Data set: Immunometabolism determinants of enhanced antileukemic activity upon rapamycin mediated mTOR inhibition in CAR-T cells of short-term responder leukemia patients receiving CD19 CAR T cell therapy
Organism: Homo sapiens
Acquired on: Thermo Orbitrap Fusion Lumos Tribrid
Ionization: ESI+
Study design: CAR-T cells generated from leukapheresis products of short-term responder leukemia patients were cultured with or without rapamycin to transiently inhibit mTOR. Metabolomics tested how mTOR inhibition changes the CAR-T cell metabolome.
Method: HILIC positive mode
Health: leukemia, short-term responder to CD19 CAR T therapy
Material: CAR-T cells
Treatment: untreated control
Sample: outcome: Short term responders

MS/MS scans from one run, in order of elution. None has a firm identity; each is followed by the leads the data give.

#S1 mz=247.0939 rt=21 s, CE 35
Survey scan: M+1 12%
{136.0615, 100} = C5H6N5+
{247.0935, 4} = C10H11N6O2+ precursor
Call: Ion formula C10H11N6O2+; adduct and structure open. This scan alone may not settle the call. Confidence 0.93.
Ranked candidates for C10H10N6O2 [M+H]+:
  Nc1ncnc2c1ncn2C1CCC(=O)NC1=O (in silico): 8%
  O=C1CCC(C(=O)Nc2ncnc3nc[nH]c23)N1 (in silico): 4%
  other: 88%

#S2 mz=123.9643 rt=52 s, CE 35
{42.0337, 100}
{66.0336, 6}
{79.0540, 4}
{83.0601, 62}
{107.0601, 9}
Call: No annotation. The spectrum may be mixed.

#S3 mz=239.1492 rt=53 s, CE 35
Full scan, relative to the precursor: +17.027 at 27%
{43.0178, 5} = C2H3O+
{45.0333, 100} = C2H5O+
{45.8995, 3}
{57.9194, 3}
{83.0854, 4}
{89.0594, 43} = C4H9O2+
{93.0766, 3}
{116.9718, 4}
{123.0799, 6} = C8H11O+
{131.1174, 7}
{133.0856, 13} = C6H13O3+
Call: [M+H]+ of C10H22O6; probably pentaethylene glycol, OCCOCCOCCOCCOCCO or a near isomer. Confidence 0.79.
Ranked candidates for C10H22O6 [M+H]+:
  pentaethylene glycol, OCCOCCOCCOCCOCCO: 32%
  other: 68%

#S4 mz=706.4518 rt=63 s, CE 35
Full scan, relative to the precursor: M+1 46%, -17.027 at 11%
{83.0490, 14} = C5H7O+
{85.0283, 97} = C4H5O2+
{133.1010, 4} = C10H13+
{161.0959, 9} = C11H13O+
{165.0544, 6} = C9H9O3+
{175.1116, 34} = C12H15O+
{179.1066, 4}
{193.1221, 8} = C12H17O2+
{203.1065, 15} = C13H15O2+
{219.0863, 5} = C9H15O6+
{221.1171, 100} = C13H17O3+
{222.1205, 4}
{259.1690, 14} = C17H23O2+
{277.1796, 10} = C17H25O3+
{395.2423, 59} = C22H35O6+
{396.2455, 4}
{413.2530, 7} = C22H37O7+
{495.2581, 16} = C26H39O9+
{559.2891, 4}
{615.3516, 4}
{671.4138, 41} = C39H59O9+ (loss of H2O + NH3)
{672.4171, 5}
{689.4243, 7} = C39H61O10+ (loss of NH3)
Call: Tentative composition C39H64NO10+. Confidence 0.61.

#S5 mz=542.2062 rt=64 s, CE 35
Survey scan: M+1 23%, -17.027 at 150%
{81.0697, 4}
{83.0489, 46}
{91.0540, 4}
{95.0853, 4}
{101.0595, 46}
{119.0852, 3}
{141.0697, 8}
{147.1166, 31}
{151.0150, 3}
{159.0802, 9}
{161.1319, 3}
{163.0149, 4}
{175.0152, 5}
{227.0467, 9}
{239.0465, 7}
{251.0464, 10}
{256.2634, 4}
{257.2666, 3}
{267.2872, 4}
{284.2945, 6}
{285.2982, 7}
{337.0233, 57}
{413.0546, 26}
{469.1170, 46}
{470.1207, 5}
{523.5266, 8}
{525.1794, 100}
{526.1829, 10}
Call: Mass differences fit NH3 to 525.1794. Fragments with one fitting formula: 147.1166 C11H15+, 141.0697 C11H9+, 101.0595 C5H9O2+, 83.0489 C5H7O+. Candidate ion formulas, none certain: C34H28N3O4+ (79% of fragment height).

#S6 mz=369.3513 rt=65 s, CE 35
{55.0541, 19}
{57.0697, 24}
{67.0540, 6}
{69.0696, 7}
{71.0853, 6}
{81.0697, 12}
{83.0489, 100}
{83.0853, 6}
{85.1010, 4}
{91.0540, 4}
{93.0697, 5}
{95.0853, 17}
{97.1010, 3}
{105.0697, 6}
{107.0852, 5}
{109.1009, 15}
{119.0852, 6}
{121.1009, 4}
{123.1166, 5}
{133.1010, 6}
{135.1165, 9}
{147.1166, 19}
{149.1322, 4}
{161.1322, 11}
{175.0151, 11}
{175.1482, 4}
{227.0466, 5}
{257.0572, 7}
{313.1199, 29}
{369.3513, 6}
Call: Ion formula C27H45+; adduct and structure open. Some main peaks are unassigned, so the spectrum may be mixed. The spectrum may be mixed.

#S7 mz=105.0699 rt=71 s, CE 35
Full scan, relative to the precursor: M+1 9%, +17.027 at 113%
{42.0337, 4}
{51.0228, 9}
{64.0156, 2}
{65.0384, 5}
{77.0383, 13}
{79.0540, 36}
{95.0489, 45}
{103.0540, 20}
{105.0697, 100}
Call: Ion formula C8H9+; adduct and structure open.

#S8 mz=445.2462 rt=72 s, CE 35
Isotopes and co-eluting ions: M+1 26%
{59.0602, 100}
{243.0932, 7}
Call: Fragments with one fitting formula: 59.0602 C2H7N2+. Candidate ion formulas, none certain: C21H38N2O6P+ (87% of fragment height).

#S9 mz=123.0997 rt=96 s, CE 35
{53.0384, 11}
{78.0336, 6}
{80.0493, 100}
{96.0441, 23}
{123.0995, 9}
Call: Tentative composition C8H12N+. The selected precursor is its M+1 isotope peak. Confidence 0.85. The spectrum may be mixed.

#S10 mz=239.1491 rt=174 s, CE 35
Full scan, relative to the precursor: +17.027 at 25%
{43.0178, 6} = C2H3O+
{45.0334, 100} = C2H5O+
{57.0697, 6} = C4H9+
{66.9141, 4}
{70.0648, 5}
{75.9168, 4}
{89.0595, 58} = C4H9O2+
{95.0855, 4}
{123.0799, 11} = C8H11O+
{126.1193, 3}
{131.1177, 4}
{133.0109, 4}
{133.0857, 15} = C6H13O3+
{215.8698, 4}
Call: [M+H]+ of C10H22O6; probably pentaethylene glycol, OCCOCCOCCOCCOCCO or a near isomer. Confidence 0.78.
Ranked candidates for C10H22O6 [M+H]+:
  pentaethylene glycol, OCCOCCOCCOCCOCCO: 32%
  other: 68%

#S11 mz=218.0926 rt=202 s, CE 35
{44.0494, 3}
{57.0698, 5}
{74.0233, 3}
{96.0757, 3}
{100.1122, 5}
{118.0650, 11} = C8H8N+
{145.0758, 100} = C9H9N2+ (loss of C2H3NO2)
{146.0603, 5} = C9H8NO+ (loss of C2H4N2O)
{147.0551, 29} = C8H7N2O+ (loss of C3H5NO)
{157.0757, 9} = C10H9N2+ (loss of CH3NO2)
{162.0916, 5} = C10H12NO+ (loss of CN2O)
{177.1385, 4}
Call: C11H12N3O2+; most likely C11H11N3O2 as [M+H]+. No structure assigned. Confidence 0.84.

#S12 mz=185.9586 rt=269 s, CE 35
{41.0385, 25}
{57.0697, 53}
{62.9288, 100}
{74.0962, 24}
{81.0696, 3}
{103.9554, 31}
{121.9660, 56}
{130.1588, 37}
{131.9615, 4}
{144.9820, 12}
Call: Unassigned. The spectrum may be mixed.

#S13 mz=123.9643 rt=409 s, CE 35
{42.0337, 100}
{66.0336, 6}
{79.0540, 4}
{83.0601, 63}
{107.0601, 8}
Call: Unassigned. The spectrum may be mixed.

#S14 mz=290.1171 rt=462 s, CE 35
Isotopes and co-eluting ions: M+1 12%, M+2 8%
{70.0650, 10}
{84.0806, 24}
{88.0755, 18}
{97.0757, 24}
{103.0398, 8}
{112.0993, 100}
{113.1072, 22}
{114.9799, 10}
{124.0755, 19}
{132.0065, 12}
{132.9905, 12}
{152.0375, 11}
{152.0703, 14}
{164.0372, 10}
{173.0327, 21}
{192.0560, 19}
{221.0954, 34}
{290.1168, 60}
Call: Candidate ion formulas, none certain: C11H20N3O4S+ (76% of fragment height). Top candidate: [M+H]+ of C11H19N3O4S. Under C11H20N3O4S+: assigned ions: 221.0954 C8H17N2O3S+, 164.0372 C5H10NO3S+, 152.0703 C8H10NO2+, 152.0375 C4H10NO3S+, 124.0755 C7H10NO+, 113.1072 C6H13N2+, 97.0757 C5H9N2+, 88.0755 C4H10NO+, 84.0806 C5H10N+, 70.0650 C4H8N+.

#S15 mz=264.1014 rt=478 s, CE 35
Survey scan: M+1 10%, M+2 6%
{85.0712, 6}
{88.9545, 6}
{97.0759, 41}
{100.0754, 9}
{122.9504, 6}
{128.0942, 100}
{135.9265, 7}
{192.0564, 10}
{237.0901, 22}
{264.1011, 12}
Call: Mass differences fit HCN to 237.0901. Candidate ion formulas, none certain: C9H18N3O4S+ (73% of fragment height). Top candidate: [M+H]+ of C9H17N3O4S. Under C9H18N3O4S+: fragments: 237.0901 C8H17N2O4S+, 100.0754 C5H10NO+, 97.0759 C5H9N2+.
